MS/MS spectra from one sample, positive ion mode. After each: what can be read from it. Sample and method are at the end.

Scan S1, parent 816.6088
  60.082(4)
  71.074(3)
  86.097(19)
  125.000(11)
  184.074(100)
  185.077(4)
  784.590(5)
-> Fragments: 784.590 C44H83NO8P+, 184.074 C5H15NO4P+, 125.000 C2H6O4P+, 86.097 C5H12N+. Ion formula probably C45H87NO9P+. Retention 12.2 min.

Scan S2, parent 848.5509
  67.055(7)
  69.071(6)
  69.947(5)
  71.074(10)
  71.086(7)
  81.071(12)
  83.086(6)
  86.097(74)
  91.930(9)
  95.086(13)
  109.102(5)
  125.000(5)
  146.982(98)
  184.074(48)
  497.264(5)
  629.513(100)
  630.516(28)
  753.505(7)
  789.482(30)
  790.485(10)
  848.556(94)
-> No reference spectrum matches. No confident formula. Losses from the precursor: C3H9N to 789.482. By mass alone: 95.086 C7H11+, 86.097 C5H12N+, 83.086 C6H11+, 81.071 C6H9+, 71.086 C5H11+, 69.071 C5H9+, 67.055 C5H7+. Retention 12.2 min.

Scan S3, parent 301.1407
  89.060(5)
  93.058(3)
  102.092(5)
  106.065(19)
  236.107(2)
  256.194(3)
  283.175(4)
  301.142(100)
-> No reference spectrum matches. No confident formula. By mass alone: 106.065 C7H8N+, 89.060 C4H9O2+. Often a marker: 89.060 (polyethylene glycol unit); isomers are possible. Retention 12.2 min.

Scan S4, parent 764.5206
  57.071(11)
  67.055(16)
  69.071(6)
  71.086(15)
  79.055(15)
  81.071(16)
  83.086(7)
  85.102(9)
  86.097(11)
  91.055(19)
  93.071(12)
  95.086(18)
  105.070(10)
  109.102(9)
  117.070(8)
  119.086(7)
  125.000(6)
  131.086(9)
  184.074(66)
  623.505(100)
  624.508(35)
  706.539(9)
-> Ion formula C43H75NO8P+; adduct and structure open. Class: Glycerophospholipids. Retention 12.3 min.

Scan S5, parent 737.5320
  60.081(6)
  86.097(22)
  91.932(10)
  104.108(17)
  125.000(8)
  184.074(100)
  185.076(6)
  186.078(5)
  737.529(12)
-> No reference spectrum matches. No confident formula. By mass alone: 104.108 C5H14NO+, 86.097 C5H12N+, 60.081 C3H10N+. Often a marker: 104.108 (choline); isomers are possible. Retention 12.3 min.

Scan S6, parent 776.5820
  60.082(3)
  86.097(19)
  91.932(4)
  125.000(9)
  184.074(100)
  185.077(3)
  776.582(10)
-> Fragment formulas: 184.074 C5H15NO4P+, 125.000 C2H6O4P+, 86.097 C5H12N+. C42H83NO9P+; most likely C42H82NO9P as [M+H]+. No structure assigned. Class: Glycerophospholipids. Retention 12.3 min.

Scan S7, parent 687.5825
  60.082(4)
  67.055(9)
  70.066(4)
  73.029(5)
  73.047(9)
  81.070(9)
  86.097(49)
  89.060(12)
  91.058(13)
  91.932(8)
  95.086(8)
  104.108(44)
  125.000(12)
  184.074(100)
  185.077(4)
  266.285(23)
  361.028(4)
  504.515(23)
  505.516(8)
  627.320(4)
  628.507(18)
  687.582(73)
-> Fragment formulas: 504.515 C34H66NO+, 184.074 C5H15NO4P+, 104.108 C5H14NO+, 86.097 C5H12N+. Ion formula probably C39H80N2O5P+. Retention 12.3 min.

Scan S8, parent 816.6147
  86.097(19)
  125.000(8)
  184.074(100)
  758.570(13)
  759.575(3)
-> Main product ions: 758.570 C42H81NO8P+, 184.074 C5H15NO4P+, 125.000 C2H6O4P+, 86.097 C5H12N+. Ion formula probably C45H87NO9P+. Retention 12.4 min.

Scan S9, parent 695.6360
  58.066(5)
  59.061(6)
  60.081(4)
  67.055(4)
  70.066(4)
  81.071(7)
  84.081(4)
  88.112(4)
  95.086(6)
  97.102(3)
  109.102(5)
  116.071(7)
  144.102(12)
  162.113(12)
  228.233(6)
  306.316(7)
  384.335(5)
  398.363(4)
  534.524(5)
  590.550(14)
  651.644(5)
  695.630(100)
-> Main product ions: 590.550 C38H72NO3+, 144.102 C7H14NO2+. Ion formula probably C42H83N2O5+. Retention 12.4 min.

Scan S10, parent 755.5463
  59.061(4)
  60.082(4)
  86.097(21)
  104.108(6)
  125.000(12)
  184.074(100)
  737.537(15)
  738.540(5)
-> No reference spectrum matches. No confident formula. Losses from the precursor: H2O to 737.537. By mass alone: 104.108 C5H14NO+, 86.097 C5H12N+. Retention 12.5 min.

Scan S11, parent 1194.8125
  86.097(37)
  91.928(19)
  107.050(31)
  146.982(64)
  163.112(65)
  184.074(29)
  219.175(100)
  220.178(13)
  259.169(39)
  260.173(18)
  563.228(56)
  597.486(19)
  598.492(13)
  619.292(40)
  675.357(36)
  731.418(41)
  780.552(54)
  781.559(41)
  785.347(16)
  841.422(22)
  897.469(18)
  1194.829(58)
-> Ion formula probably C73H112NO12+. This ion alone may not settle the call. Retention 12.5 min.

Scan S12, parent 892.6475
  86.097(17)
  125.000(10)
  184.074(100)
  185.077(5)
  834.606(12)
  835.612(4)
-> Ion formula probably C51H91NO9P+. Retention 12.5 min.

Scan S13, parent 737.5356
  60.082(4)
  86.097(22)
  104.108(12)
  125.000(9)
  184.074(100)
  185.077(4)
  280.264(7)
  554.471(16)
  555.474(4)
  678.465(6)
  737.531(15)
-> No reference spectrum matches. No confident formula. By mass alone: 104.108 C5H14NO+, 86.097 C5H12N+. Retention 12.6 min.

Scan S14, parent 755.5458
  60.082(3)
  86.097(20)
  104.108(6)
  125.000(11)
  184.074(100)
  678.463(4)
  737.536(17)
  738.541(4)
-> A weak lead: SM 35:1;O2, C40H81N2O6P, [M+K]+. This ion alone may not settle the call. Retention 12.6 min.

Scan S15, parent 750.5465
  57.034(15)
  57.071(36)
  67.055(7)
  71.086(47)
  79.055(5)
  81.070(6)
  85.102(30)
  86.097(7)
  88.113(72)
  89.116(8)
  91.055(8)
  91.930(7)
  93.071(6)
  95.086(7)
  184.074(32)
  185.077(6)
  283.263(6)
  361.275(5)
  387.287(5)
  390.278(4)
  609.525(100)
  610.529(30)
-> Ion formula probably C43H77NO7P+. A better scan would help confirm this. Retention 12.7 min.

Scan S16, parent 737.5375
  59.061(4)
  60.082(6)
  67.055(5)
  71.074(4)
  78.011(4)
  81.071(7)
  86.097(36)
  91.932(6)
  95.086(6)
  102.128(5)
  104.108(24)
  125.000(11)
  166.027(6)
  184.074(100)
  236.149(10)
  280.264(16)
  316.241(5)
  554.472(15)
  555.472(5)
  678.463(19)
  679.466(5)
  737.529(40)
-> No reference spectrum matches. No confident formula. By mass alone: 104.108 C5H14NO+, 102.128 C6H16N+, 95.086 C7H11+, 86.097 C5H12N+, 81.071 C6H9+, 67.055 C5H7+, 60.082 C3H10N+. Often a marker: 104.108 (choline); isomers are possible. Retention 12.7 min.

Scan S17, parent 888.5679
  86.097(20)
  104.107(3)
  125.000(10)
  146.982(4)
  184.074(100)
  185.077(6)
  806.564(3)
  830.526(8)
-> A weak lead: PC 42:9;O2, C50H82NO10P, [M+H]+. A better scan would help confirm this. Retention 12.7 min.

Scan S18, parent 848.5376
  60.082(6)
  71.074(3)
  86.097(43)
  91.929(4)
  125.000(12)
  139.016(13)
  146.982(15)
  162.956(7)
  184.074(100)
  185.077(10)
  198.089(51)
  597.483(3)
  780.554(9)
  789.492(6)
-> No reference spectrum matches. No confident formula. By mass alone: 86.097 C5H12N+, 60.082 C3H10N+. Retention 12.8 min.

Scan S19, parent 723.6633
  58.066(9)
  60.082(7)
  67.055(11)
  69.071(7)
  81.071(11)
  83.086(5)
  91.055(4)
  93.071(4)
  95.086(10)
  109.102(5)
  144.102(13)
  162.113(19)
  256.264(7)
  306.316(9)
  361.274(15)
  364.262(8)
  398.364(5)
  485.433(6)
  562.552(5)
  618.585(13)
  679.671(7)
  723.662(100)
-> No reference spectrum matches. Ranked ion formulas (unconfirmed): C44H87N2O5+ (score 0.17, explains 100%). By mass alone: 109.102 C8H13+, 95.086 C7H11+, 83.086 C6H11+, 81.071 C6H9+, 69.071 C5H9+, 67.055 C5H7+, 60.082 C3H10N+, 58.066 C3H8N+. Retention 12.9 min.

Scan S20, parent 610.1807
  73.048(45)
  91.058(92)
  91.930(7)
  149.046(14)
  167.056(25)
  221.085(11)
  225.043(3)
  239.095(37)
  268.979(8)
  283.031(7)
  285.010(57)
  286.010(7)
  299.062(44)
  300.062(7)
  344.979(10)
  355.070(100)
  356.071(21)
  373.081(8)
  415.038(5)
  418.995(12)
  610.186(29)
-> Likely siloxane background ion. Retention 12.9 min.

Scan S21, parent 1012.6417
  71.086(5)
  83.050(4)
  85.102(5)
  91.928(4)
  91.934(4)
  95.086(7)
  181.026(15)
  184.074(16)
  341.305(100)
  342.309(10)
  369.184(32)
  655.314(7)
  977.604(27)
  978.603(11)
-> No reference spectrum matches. No confident formula. Losses from the precursor: H2O + NH3 to 977.604. By mass alone: 95.086 C7H11+, 85.102 C6H13+, 71.086 C5H11+. Retention 13.0 min.

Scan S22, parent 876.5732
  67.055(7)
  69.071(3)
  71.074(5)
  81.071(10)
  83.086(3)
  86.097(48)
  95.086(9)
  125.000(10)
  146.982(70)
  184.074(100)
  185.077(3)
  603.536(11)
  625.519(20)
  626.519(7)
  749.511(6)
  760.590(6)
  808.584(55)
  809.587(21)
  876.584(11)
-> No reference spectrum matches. No confident formula. By mass alone: 95.086 C7H11+, 86.097 C5H12N+, 81.071 C6H9+, 67.055 C5H7+. Retention 13.0 min.

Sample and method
Species: Homo sapiens
Mass spectrometer: Q-Exactive
Preparation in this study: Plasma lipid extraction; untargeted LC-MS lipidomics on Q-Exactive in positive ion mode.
Method: positive mode LC-MS, Q-Exactive
Material: plasma
Clinical group: normal control
Dataset: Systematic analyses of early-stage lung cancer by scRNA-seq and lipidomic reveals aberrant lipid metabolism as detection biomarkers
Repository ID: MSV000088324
